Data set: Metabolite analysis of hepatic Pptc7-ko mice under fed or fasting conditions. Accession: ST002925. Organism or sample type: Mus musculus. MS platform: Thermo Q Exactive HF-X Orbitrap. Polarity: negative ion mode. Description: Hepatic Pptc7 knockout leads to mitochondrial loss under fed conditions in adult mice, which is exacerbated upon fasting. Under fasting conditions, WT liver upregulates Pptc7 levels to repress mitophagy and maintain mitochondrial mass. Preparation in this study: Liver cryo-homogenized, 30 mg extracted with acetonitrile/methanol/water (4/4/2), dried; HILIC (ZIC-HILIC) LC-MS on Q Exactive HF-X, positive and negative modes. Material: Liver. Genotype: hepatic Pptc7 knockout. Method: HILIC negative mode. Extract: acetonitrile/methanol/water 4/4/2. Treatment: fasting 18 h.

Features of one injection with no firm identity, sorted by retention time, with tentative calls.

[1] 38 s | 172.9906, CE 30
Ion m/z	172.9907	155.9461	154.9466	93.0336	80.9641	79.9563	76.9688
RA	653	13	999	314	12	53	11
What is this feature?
Ion formula C6H5O4S-; adduct and structure open. The spectrum may be mixed.

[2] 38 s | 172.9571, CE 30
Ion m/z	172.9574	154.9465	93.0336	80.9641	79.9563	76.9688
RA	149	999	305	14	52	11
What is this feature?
Reads as inorganic or metal-containing ion. The spectrum may be mixed.

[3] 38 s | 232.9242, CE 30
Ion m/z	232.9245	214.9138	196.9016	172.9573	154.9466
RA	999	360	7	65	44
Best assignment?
Reads as inorganic or metal-containing ion.

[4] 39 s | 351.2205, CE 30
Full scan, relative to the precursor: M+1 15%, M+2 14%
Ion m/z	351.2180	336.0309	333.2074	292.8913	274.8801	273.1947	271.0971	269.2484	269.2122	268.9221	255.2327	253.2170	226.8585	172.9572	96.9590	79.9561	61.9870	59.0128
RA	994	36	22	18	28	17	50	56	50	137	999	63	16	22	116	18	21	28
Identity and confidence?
Best ion formula, uncertain: C17H35O5S-. Another ion of the same compound would help confirm this.

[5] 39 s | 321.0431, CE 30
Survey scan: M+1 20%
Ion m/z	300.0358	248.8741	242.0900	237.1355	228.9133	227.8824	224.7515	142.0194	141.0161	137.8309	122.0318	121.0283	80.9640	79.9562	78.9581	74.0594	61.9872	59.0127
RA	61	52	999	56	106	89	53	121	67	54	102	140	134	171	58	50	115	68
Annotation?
Best ion formula, uncertain: C15H13O6S-. A better scan would help confirm this. Some main peaks are unassigned, so the spectrum may be mixed.

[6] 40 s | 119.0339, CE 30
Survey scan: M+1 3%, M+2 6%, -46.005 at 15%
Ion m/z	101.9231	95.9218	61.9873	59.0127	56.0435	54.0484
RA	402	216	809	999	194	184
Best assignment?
The ion at 59.0127 would be the monomer if this is a proton-bound dimer. Losses from the precursor: C2H4O2 to 59.0127. No confident formula. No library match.

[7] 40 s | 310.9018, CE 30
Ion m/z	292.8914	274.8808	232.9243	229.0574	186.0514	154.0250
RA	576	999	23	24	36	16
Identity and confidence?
Reads as inorganic or metal-containing ion.

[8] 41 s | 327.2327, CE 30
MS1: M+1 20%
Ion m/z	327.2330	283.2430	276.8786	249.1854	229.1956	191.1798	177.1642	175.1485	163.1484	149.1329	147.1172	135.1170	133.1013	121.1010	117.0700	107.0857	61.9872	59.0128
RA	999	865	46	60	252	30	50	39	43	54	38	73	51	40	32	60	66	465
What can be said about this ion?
No confident formula. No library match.

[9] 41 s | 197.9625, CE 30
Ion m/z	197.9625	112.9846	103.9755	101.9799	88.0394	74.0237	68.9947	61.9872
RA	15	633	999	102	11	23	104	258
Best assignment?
Reads as inorganic or metal-containing ion.

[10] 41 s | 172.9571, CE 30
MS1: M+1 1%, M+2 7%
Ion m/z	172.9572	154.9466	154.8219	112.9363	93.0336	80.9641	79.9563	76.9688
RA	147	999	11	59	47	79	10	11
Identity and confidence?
Reads as inorganic or metal-containing ion.

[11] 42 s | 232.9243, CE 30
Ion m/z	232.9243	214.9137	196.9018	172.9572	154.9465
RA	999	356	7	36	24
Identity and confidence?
Reads as inorganic or metal-containing ion.

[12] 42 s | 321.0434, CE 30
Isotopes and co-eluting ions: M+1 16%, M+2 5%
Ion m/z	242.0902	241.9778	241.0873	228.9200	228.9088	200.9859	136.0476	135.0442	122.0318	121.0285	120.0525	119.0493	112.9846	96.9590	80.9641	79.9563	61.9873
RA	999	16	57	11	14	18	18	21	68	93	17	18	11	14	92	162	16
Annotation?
Likely formula C15H14O6S ([M-H]-, ion C15H13O6S-). Some main peaks are unassigned, so the spectrum may be mixed.

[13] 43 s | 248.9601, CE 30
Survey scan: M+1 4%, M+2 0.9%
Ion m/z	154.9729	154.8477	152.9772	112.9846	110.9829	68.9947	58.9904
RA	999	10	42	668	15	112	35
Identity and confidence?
Reads as inorganic or metal-containing ion.

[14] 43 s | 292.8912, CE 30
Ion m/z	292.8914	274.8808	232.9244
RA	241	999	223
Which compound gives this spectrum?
Reads as inorganic or metal-containing ion. A better scan would help confirm this.

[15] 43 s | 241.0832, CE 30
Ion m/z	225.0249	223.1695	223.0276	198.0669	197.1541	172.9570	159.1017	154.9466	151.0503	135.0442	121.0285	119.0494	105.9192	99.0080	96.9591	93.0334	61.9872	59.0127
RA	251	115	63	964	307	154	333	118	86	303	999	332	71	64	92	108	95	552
ann	-	-	-	-	-	-	-	-	C7H7N2O2- (C3H6O3 lost)	C8H7O2-	C7H5O2-	C8H7O-	-	C4H3O3-	-	C6H5O-	-	C2H3O2-
Annotation?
Tentatively Thymidine, Cc1cn(C2CC(O)C(CO)O2)c(=O)[nH]c1=O or a related isomer (C10H14N2O5, [M-H]-). The spectrum may be mixed.
Chance of each structure for C10H14N2O5 [M-H]-: Thymidine, Cc1cn(C2CC(O)C(CO)O2)c(=O)[nH]c1=O, p=38% | Cc1cn(C2OCC(O)C2CO)c(=O)nc1O, p=6% | CC(=O)C1=NC(=O)N(C2CC(O)C(CO)O2)C1, p=5% | Cc1c[nH]c(=O)c(C2CC(O)C(CO)O2)[n+]1[O-], p=4% | Cc1cn(C2CC(O)C(O)CO2)c(=O)[nH]c1=O, p=3% | something else, p=44%
